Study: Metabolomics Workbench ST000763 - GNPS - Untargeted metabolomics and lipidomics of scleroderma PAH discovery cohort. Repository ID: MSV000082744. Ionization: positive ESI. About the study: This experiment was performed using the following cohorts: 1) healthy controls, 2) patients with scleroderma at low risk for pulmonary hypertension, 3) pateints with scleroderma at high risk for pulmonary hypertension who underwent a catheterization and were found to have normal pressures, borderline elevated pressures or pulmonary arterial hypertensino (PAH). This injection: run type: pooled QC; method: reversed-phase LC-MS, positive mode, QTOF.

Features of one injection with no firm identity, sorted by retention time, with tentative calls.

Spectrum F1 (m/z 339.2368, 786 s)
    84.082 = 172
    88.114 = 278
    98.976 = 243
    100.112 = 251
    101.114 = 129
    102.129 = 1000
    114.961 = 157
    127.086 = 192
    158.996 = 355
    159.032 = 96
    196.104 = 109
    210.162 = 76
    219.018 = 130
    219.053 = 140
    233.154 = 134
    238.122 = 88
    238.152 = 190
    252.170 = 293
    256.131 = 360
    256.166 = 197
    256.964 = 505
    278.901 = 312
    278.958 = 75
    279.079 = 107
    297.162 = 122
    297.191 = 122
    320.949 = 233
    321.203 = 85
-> Losses from the precursor: C3H6 to 297.191. By mass alone: 102.129 C6H16N+, 100.112 C6H14N+, 84.082 C5H10N+.

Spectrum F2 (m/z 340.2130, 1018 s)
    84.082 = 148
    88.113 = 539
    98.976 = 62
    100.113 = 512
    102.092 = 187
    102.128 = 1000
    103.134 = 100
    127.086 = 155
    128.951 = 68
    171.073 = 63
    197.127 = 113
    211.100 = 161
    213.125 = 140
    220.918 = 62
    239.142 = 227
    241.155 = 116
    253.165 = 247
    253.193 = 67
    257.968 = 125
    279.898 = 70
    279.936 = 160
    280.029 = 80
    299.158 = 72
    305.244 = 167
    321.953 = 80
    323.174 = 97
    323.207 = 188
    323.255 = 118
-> By mass alone: 102.128 C6H16N+, 100.113 C6H14N+, 88.113 C5H14N+, 84.082 C5H10N+.

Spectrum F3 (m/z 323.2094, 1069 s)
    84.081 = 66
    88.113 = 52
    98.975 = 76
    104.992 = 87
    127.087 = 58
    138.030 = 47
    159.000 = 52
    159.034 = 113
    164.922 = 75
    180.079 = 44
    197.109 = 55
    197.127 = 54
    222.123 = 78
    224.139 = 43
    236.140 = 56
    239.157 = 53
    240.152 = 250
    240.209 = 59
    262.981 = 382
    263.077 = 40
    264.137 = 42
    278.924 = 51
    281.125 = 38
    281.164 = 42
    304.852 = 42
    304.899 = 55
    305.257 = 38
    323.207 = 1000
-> Losses from the precursor: C3H6 to 281.164, C3H9N to 264.137. By mass alone: 88.113 C5H14N+, 84.081 C5H10N+.

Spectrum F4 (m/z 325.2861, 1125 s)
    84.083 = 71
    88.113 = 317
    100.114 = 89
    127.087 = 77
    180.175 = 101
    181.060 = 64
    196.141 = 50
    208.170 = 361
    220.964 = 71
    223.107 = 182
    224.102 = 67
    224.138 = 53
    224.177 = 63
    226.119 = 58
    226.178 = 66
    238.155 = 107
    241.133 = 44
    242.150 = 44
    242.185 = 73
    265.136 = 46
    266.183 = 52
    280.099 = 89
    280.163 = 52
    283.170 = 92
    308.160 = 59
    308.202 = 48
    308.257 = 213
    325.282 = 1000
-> Candidate ion formulas, none certain: C19H37N2O2+ 0.84. The first would be C19H36N2O2 as [M+H]+. If C19H37N2O2+: assigned ions: 308.257 C19H34NO2+, 208.170 C13H22NO+, 180.175 C12H22N+, 127.087 C6H11N2O+, 88.113 C5H14N+.
